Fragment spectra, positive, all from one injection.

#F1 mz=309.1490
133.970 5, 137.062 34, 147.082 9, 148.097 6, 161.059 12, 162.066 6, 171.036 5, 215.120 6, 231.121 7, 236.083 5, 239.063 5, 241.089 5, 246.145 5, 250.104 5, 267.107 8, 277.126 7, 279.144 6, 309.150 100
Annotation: Tentative composition C20H21O3+. tR 4.8 min.

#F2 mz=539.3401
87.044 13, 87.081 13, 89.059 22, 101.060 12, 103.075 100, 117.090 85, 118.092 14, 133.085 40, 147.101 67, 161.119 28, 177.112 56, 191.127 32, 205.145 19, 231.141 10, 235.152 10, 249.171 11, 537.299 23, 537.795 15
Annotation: Small ions: 89.059 C4H9O2+, 87.044 C4H7O2+. Possible markers: 89.059 (polyethylene glycol unit). Candidate ion formulas, none certain: C30H51O6S+ (85% of fragment height). tR 4.9 min.

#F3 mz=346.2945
106.064 4 (C7H8N+), 127.037 5 (C6H7O3+), 145.057 5, 162.019 5, 183.009 3, 204.041 5, 211.071 4, 213.197 3, 227.200 74 (C14H27O2+), 228.201 14, 240.194 4, 241.206 3, 293.067 4, 316.169 4, 327.247 4, 328.244 5, 344.269 4, 346.295 100 (C19H40NO4+ precursor)
Annotation: Composition C19H40NO4+; not identified further. A better scan would help confirm this. tR 4.9 min.

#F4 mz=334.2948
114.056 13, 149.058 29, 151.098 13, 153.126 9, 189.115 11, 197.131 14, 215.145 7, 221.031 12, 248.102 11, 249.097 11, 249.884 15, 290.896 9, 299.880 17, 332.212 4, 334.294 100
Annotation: Tentative composition C18H40NO4+. A better scan would help confirm this. tR 5.0 min.

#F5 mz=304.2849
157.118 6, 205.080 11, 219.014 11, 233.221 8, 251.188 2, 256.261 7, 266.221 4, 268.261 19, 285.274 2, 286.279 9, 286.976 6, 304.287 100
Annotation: Tentative composition C17H38NO3+. tR 5.0 min.

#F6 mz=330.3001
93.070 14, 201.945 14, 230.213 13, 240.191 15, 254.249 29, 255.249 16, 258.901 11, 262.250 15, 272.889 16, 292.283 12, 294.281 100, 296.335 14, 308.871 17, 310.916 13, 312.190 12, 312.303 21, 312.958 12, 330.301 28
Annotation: Tentative composition C19H40NO3+. tR 5.1 min.

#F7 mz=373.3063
254.247 91 (C16H32NO+), 255.250 13, 373.307 100 (C20H41N2O4+ precursor)
Annotation: Ion C20H41N2O4+, likely [M+H]+ of C20H40N2O4; structure open. tR 5.2 min.
Candidates for C20H40N2O4 [M+H]+, with the chance of each: CCCCCCCCCCCCCC(=O)NCCN(CCO)CC(=O)O: 41%; CCCCCCCCCCCC(=O)N(CC)CCN(CCO)CC(=O)O: 10%; CCCCCCCCCCCCCC(=O)NCCN(CC(=O)O)C(C)O: 8%; not listed: 41%

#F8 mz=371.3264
268.263 100 (C17H34NO+), 269.267 17, 371.327 22 (C21H43N2O3+ precursor)
Annotation: Tentative composition C21H43N2O3+. tR 5.2 min.

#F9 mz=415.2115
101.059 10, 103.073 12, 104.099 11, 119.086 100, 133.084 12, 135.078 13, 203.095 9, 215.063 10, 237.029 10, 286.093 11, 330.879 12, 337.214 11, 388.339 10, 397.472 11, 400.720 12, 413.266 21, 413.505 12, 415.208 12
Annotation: Tentative composition C24H31O6+. tR 5.2 min.

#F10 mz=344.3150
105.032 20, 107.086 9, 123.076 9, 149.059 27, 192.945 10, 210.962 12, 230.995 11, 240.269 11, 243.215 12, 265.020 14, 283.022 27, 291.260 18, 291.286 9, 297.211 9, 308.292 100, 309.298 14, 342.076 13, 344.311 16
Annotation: Tentative composition C20H42NO3+. tR 5.4 min.

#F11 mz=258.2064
76.039 100 (C2H6NO2+), 85.103 5, 95.088 8, 109.101 9 (C8H13+), 113.131 3, 123.116 3, 183.174 49 (C12H23O+ (loss of C2H5NO2)), 184.174 9, 240.193 5, 258.207 79 (C14H28NO3+ precursor)
Annotation: [M+H]+ of C14H27NO3; probably N-Lauroylglycine, CCCCCCCCCCCC(=O)NCC(=O)O or a near isomer. tR 5.5 min.
Candidates for C14H27NO3 [M+H]+, with the chance of each: N-Lauroylglycine, CCCCCCCCCCCC(=O)NCC(=O)O: 90%; not listed: 10%

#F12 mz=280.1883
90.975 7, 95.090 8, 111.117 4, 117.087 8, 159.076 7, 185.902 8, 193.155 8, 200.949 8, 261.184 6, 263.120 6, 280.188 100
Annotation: Composition C14H27NNaO3+; not identified further. This ion alone may not settle the call. tR 5.5 min.

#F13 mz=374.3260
255.232 58 (C16H31O2+), 256.235 10, 374.327 100
Annotation: Tentative composition C21H44NO4+. tR 5.5 min.

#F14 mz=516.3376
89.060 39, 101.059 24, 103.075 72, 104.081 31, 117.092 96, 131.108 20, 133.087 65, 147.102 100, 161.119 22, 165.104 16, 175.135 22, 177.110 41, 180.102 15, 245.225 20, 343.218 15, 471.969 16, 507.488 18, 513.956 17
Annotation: Small ions: 104.081 C3H10N3O+, 89.060 C4H9O2+. Possible markers: 89.060 (polyethylene glycol unit). Candidate ion formulas, none certain: C27H50NO6S+ (85% of fragment height). tR 5.6 min.

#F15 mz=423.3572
95.086 6 (C7H11+), 184.076 4, 240.921 7, 288.926 5, 299.232 6 (C16H31N2O3+), 309.135 5, 320.295 100 (C21H38NO+), 321.295 19, 323.153 5, 332.176 5, 349.176 5, 356.927 5, 368.869 6, 386.880 7, 413.478 5, 421.252 5, 421.303 5, 423.360 30 (C25H47N2O3+ precursor)
Annotation: Tentative composition C25H47N2O3+. A better scan would help confirm this. tR 5.7 min.
Candidates, with the chance of each: CCCCCCC(O)CC=CCCCCCCCC(=O)NCCC[N+](C)(C)CC(=O)[O-] as [M+H-H2O]+: 27%; CCCCCC=CCC=CCCCCCCCC(=O)NCCC[N+](C)(C)CC(=O)[O-] as [M+H]+: 4%; not listed: 69%

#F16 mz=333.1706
196.019 5, 253.215 100 (C14H30NaO2+ (loss of SO3)), 254.220 36, 267.154 2, 272.872 3, 299.154 6, 299.241 3, 305.134 6, 320.900 2, 331.180 5, 331.210 12, 331.299 7
Annotation: Tentatively C12-ae1s (tentative), CCCCCCCCCCCCOCCOS(=O)(=O)O or a related isomer (C14H30O5S, [M+Na]+). Likely class: Organic sulfuric acids and derivatives. A better scan would help confirm this. tR 5.8 min.
Candidates for C14H30O5S [M+Na]+, with the chance of each: C12-ae1s (tentative), CCCCCCCCCCCCOCCOS(=O)(=O)O: 57%; 2-hydroxytetradecyl hydrogen sulfate, CCCCCCCCCCCCC(O)COS(=O)(=O)O: 6%; not listed: 37%

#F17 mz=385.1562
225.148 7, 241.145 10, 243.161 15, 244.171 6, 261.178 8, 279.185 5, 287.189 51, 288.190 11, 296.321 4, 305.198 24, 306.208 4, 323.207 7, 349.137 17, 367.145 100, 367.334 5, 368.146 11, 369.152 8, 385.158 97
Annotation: Losses from the precursor: H2O to 367.145, 2 H2O to 349.137, SO3 to 305.198. Candidate ion formulas, none certain: C21H25N2O3S+ (63% of fragment height). tR 5.8 min.

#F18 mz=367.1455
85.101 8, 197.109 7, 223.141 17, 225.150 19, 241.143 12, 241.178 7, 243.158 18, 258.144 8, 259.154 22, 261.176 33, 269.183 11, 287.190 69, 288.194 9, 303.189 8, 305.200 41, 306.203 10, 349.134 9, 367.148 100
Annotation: Losses from the precursor: H2O to 349.134, SO3 to 287.190. Small ions: 85.101 C6H13+. tR 5.8 min.

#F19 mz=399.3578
296.295 100 (C19H38NO+), 297.298 20, 298.302 2, 399.359 20 (C23H47N2O3+ precursor)
Annotation: [M+H]+ of C23H46N2O3; probably pendecamaine, CCCCCCCCCCCCCCCC(=O)NCCC[N+](C)(C)CC(=O)[O-] or a near isomer. tR 5.8 min.
Candidates for C23H46N2O3 [M+H]+, with the chance of each: pendecamaine, CCCCCCCCCCCCCCCC(=O)NCCC[N+](C)(C)CC(=O)[O-]: 80%; not listed: 20%

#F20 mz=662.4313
103.074 65 (C5H11O2+), 117.091 61 (C6H13O2+), 133.081 23, 147.102 100 (C7H15O3+), 177.113 20 (C8H17O4+), 191.127 23 (C9H19O4+), 205.137 25, 209.138 26 (C9H21O5+), 253.171 16, 281.197 19 (C13H29O6+), 347.245 19 (C18H35O6+), 359.863 17, 387.277 17, 425.278 17 (C20H41O9+), 432.796 17, 498.220 18, 578.162 19, 634.475 17
Annotation: Tentative composition C30H64NO14+. This spectrum alone may not be enough to confirm it. tR 5.9 min.
Candidates for C30H60O14 [M+NH4]+, with the chance of each: C=CCOCCOCCOCCOCCOCCOCCOCCOCCOCCOCCOCCOCCOCCOC: 10%; not listed: 90%

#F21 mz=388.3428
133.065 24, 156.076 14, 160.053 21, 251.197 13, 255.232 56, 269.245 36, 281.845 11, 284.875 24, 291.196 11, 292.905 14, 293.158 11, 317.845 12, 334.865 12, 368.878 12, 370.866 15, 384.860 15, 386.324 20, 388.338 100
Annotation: Tentative composition C22H46NO4+. A better scan would help confirm this. tR 5.9 min.

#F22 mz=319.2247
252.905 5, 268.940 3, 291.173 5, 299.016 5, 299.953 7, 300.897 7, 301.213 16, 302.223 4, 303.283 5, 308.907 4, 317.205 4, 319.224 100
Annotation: Tentative composition C20H31O3+. A better scan would help confirm this. tR 5.9 min.

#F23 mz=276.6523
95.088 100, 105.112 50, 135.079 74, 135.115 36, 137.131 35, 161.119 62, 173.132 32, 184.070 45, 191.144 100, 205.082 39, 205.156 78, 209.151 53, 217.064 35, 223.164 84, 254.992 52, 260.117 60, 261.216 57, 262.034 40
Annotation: Unknown. tR 5.9 min.

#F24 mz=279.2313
93.067 5, 95.085 29 (C7H11+), 109.100 17 (C8H13+), 121.105 5, 123.121 10, 137.133 11 (C10H17+), 148.119 5, 149.131 5 (C11H17+), 151.151 9, 163.113 5 (C11H15O+), 173.131 5, 187.148 5, 191.142 7 (C13H19O+ (loss of C5H12O)), 195.139 9 (C12H19O2+ (loss of C6H12)), 209.154 14 (C13H21O2+ (loss of C5H10)), 237.186 5 (C15H25O2+ (loss of C3H6)), 261.223 12 (C18H29O+ (loss of H2O)), 279.232 100 (C18H31O2+ precursor)
Annotation: Composition C18H31O2+; not identified further. Likely class: Fatty Acyls. tR 5.9 min.

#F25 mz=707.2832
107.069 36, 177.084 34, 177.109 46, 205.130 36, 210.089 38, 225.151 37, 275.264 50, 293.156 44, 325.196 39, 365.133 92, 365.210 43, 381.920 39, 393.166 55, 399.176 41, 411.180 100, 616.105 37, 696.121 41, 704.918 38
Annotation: Tentative composition C40H44NaO10+. This ion alone may not settle the call. tR 6.0 min.

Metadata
Organism or sample type: Homo sapiens
MS platform: maXis
Study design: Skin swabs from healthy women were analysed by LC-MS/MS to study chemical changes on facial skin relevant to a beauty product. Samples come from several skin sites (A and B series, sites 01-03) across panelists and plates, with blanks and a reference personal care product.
Extract: ethanol-water 1:1
Clinical group: healthy
Material: facial skin swab
Method: C18 reverse phase, ESI positive, maXis
Dataset: Shiseido skin samples
